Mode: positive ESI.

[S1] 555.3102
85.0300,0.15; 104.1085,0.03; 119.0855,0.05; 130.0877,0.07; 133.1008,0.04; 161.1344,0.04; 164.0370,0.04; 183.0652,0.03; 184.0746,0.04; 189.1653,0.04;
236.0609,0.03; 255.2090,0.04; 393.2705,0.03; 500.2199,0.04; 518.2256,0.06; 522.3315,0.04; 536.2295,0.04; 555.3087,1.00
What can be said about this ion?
Low-mass fragments fit 130.0877 C6H12NO2+, 119.0855 C9H11+, 104.1085 C5H14NO+. Often a marker: 104.1085 (choline); isomers are possible. Observed at 6.8 min.

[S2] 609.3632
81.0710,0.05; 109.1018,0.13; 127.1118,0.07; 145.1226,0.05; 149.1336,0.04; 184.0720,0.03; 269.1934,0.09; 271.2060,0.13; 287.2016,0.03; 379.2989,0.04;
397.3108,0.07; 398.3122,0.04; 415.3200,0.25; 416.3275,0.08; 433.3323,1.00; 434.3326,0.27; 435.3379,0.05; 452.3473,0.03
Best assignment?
C33H53O10+; most likely C33H52O10 as [M+H]+. No structure assigned. Observed at 6.9 min.
Fragment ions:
- 81.0710 = C6H9+
- 109.1018 = C8H13+
- 127.1118 = C8H15O+
- 145.1226 = C8H17O2+
- 271.2060 = C19H27O+
- 397.3108 = C27H41O2+
- 433.3323 = C27H45O4+

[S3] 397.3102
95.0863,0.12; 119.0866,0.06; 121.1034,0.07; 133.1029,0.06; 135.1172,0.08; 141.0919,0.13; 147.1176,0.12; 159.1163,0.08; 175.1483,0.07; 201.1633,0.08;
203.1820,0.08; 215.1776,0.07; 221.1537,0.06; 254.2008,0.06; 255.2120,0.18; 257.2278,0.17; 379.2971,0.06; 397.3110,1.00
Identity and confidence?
The ion is C27H41O2+. Observed at 6.9 min.

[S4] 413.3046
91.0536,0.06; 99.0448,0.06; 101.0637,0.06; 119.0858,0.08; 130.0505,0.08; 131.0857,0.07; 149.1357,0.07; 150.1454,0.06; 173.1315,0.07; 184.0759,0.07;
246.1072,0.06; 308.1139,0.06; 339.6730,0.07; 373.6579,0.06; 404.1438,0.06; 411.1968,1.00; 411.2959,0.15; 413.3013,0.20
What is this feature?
Low-mass fragments fit 131.0857 C10H11+, 130.0505 C5H8NO3+, 119.0858 C9H11+, 99.0448 C5H7O2+. Observed at 6.9 min.

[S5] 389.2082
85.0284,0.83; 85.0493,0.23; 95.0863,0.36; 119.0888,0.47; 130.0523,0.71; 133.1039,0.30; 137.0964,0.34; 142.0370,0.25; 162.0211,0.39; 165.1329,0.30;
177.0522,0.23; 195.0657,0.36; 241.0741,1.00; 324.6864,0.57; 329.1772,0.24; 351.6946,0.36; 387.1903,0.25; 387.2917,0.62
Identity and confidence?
Low-mass fragments fit 95.0863 C7H11+, 85.0284 C4H5O2+. Observed at 6.9 min.

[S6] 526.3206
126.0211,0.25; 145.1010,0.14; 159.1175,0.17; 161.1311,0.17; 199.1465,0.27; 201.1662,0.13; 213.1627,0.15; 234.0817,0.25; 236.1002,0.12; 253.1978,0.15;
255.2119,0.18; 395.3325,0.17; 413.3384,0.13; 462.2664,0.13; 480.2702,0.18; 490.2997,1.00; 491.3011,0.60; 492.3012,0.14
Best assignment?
Best ion formula, uncertain: C28H48NO6S+. A better scan would help confirm this. Observed at 6.8 min.

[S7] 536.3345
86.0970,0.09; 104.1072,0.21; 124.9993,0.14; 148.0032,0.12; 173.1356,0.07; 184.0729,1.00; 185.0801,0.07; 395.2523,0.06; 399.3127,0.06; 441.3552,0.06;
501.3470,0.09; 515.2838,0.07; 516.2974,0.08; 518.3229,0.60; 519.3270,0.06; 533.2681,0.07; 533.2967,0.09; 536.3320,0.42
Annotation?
C26H51NO8P+; most likely C26H50NO8P as [M+H]+. No structure assigned. Observed at 6.8 min.

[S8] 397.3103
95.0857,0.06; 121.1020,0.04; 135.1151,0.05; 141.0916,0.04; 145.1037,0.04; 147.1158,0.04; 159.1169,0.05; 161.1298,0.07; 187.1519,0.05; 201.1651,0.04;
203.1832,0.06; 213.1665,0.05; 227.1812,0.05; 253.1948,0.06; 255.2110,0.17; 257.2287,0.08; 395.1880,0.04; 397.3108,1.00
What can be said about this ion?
The ion is C27H41O2+. Observed at 7.0 min.

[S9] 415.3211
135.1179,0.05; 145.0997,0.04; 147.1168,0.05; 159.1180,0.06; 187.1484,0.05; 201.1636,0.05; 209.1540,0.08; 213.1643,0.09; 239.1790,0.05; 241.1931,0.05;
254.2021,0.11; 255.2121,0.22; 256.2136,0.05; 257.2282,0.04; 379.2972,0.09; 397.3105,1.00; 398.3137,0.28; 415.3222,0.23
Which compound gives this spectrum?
The ion is C27H43O3+. A better scan would help confirm this. Observed at 7.0 min.
Fragment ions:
- 135.1179 = C10H15+
- 147.1168 = C11H15+
- 159.1180 = C12H15+
- 187.1484 = C14H19+
- 209.1540 = C13H21O2+
- 213.1643 = C16H21+
- 255.2121 = C19H27+
- 257.2282 = C19H29+
- 397.3105 = C27H41O2+ (H2O lost)
- 415.3222 = C27H43O3+ precursor

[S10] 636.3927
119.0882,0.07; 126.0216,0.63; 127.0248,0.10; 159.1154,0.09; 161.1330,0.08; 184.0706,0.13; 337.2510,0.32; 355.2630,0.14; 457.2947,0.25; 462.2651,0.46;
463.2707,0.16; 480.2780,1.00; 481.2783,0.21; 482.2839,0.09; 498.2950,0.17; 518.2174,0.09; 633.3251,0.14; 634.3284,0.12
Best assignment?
Low-mass fragments fit 161.1330 C12H17+. Observed at 6.9 min.

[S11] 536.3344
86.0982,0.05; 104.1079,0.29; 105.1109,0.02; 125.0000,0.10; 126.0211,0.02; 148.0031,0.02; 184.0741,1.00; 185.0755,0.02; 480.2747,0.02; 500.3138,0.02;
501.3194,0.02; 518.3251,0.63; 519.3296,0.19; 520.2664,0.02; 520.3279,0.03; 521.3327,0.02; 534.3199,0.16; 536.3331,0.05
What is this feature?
C26H51NO8P+; most likely C26H50NO8P as [M+H]+. No structure assigned. Observed at 6.8 min.
Fragment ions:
- 104.1079 = C5H14NO+
- 125.0000 = C2H6O4P+
- 184.0741 = C5H15NO4P+
- 518.3251 = C26H49NO7P+ (H2O lost)
- 536.3331 = C26H51NO8P+ precursor

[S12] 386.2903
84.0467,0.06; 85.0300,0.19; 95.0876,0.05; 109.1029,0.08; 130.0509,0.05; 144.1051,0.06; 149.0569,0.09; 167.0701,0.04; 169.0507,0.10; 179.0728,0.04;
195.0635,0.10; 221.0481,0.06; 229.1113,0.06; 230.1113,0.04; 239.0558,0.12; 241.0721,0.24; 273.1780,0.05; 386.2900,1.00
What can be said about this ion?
Best ion formula, uncertain: C21H40NO5+. This spectrum alone may not be enough to confirm it. Observed at 6.9 min.

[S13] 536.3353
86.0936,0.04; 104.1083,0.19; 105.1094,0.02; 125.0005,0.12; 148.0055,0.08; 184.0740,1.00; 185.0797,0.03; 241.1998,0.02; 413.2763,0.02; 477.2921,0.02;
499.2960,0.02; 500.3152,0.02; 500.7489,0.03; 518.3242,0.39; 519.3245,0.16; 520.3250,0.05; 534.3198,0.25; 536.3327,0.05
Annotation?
C26H51NO8P+; most likely C26H50NO8P as [M+H]+. No structure assigned. Observed at 6.9 min.
Fragment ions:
- 104.1083 = C5H14NO+
- 125.0005 = C2H6O4P+
- 184.0740 = C5H15NO4P+
- 518.3242 = C26H49NO7P+ (H2O lost)
- 536.3327 = C26H51NO8P+ precursor

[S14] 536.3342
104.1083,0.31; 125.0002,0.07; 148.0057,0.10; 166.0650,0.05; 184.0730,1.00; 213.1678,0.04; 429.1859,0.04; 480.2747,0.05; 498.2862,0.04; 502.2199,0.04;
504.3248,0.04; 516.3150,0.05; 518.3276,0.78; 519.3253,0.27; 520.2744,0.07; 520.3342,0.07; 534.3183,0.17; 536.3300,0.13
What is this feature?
C26H51NO8P+; most likely C26H50NO8P as [M+H]+. No structure assigned. Observed at 6.8 min.
Fragment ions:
- 104.1083 = C5H14NO+
- 125.0002 = C2H6O4P+
- 184.0730 = C9H12O4+•
- 480.2747 = C22H43NO8P+ (C4H8 lost)
- 518.3276 = C26H49NO7P+ (H2O lost)

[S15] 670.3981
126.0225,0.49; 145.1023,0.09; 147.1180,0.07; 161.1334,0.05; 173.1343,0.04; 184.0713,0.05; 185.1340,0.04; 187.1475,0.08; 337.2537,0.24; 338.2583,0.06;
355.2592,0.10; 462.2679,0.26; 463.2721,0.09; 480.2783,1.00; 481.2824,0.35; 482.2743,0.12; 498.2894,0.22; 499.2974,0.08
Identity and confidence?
Low-mass fragments fit 161.1334 C12H17+, 147.1180 C11H15+, 145.1023 C11H13+. Observed at 6.9 min.

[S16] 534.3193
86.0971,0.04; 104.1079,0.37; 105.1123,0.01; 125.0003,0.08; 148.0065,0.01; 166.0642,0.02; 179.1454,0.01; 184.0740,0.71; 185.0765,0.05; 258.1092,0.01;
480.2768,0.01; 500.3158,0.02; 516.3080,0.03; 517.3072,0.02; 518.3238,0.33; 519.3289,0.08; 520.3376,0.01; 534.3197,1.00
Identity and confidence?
A weak lead: PC 18:2, C26H48NO8P, [M+H]+. Observed at 6.9 min.
Fragment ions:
- 86.0971 = C5H12N+
- 104.1079 = C5H14NO+
- 125.0003 = C2H6O4P+
- 184.0740 = C5H15NO4P+
- 534.3197 = C26H49NO8P+ precursor

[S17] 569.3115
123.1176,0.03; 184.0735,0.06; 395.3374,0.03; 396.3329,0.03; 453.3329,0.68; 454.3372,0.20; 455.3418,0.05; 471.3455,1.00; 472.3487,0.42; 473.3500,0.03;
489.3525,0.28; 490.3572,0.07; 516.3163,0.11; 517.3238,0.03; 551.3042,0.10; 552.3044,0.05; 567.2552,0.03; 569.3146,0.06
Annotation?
C28H50NaO8S+; most likely C28H50O8S as [M+Na]+. No structure assigned. Observed at 6.7 min.

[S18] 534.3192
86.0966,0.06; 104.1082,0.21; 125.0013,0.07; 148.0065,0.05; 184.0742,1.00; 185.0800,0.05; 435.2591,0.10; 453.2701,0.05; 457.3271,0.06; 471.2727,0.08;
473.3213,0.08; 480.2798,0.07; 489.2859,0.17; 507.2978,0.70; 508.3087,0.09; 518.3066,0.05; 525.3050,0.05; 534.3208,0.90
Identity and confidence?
A weak lead: PC 18:2, C26H48NO8P, [M+H]+. Observed at 6.9 min.
Fragment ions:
- 86.0966 = C5H12N+
- 104.1082 = C5H14NO+
- 125.0013 = C2H6O4P+
- 184.0742 = C5H15NO4P+
- 489.2859 = C24H44NO7P+•
- 508.3087 = C24H47NO8P+ (C2H2 lost)
- 534.3208 = C26H49NO8P+ precursor

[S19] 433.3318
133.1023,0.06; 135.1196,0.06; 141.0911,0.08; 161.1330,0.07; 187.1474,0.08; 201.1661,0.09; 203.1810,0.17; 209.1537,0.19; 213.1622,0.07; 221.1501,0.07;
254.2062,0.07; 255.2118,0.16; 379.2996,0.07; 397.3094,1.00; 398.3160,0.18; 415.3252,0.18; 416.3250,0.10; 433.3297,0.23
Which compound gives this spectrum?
The ion is C27H45O4+. A better scan would help confirm this. Observed at 7.0 min.

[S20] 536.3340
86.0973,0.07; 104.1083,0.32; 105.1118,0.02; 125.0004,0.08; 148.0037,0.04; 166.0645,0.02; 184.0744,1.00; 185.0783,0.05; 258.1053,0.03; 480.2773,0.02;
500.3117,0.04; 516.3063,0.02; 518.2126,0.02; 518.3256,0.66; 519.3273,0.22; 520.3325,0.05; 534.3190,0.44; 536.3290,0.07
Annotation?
C26H51NO8P+; most likely C26H50NO8P as [M+H]+. No structure assigned. Observed at 6.9 min.
Fragment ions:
- 86.0973 = C5H12N+
- 104.1083 = C5H14NO+
- 125.0004 = C2H6O4P+
- 184.0744 = C5H15NO4P+
- 518.3256 = C26H49NO7P+ (H2O lost)

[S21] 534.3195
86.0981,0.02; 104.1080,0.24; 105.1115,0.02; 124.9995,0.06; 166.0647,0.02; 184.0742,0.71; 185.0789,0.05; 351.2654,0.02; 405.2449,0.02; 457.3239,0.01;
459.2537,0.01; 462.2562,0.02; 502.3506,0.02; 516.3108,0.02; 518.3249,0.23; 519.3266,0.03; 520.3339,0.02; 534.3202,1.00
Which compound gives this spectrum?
A weak lead: PC 18:2, C26H48NO8P, [M+H]+. Observed at 6.9 min.
Fragment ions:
- 104.1080 = C5H14NO+
- 184.0742 = C5H15NO4P+
- 534.3202 = C26H49NO8P+ precursor

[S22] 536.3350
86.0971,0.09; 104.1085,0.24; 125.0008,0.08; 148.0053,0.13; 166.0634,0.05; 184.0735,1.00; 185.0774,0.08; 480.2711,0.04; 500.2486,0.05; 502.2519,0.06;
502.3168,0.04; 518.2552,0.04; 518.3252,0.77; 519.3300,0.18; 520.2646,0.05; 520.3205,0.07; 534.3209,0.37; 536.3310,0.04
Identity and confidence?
C26H51NO8P+; most likely C26H50NO8P as [M+H]+. No structure assigned. Class: Glycerophospholipids. Observed at 6.8 min.
Fragment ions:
- 86.0971 = C5H12N+
- 104.1085 = C5H14NO+
- 125.0008 = C2H6O4P+
- 166.0634 = C5H13NO3P+
- 184.0735 = C5H15NO4P+
- 518.3252 = C26H49NO7P+ (H2O lost)

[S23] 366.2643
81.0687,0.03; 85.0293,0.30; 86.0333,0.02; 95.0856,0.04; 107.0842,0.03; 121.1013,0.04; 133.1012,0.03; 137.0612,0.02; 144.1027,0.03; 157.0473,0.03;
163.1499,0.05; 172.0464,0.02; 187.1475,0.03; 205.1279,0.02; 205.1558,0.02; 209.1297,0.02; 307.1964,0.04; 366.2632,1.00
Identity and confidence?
Ranked ion formulas (unconfirmed): C21H36NO4+ 0.73. Under C21H36NO4+: fragments: 163.1499 C12H19+, 144.1027 C7H14NO2+, 137.0612 C8H9O2+, 133.1012 C10H13+, 121.1013 C9H13+, 95.0856 C7H11+, 85.0293 C4H5O2+. Observed at 6.8 min.

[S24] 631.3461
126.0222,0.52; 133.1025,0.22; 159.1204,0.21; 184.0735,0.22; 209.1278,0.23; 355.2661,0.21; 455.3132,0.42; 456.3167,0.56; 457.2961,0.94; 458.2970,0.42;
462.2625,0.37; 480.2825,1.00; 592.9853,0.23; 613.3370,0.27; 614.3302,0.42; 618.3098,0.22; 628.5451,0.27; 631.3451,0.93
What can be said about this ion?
Best ion formula, uncertain: C33H52NaO10+. Another ion of the same compound would help confirm this. Observed at 6.9 min.

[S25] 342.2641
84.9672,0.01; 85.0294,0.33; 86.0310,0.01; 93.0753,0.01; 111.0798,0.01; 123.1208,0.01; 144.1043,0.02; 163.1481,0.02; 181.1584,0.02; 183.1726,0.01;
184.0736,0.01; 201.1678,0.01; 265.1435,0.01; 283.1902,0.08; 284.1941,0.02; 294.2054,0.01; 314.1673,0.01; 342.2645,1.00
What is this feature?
The ion is C19H36NO4+. A better scan would help confirm this. Observed at 6.8 min.
Fragment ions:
- 85.0294 = C4H5O2+
- 163.1481 = C12H19+
- 342.2645 = C19H36NO4+ precursor

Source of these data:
Organism or sample type: Mus musculus
Instrument: maXis 4G
Preparation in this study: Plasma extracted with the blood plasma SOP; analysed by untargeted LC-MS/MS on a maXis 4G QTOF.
Sample metadata: group: germ-free mouse
Data set: Nobel twin study blood plasma
Repository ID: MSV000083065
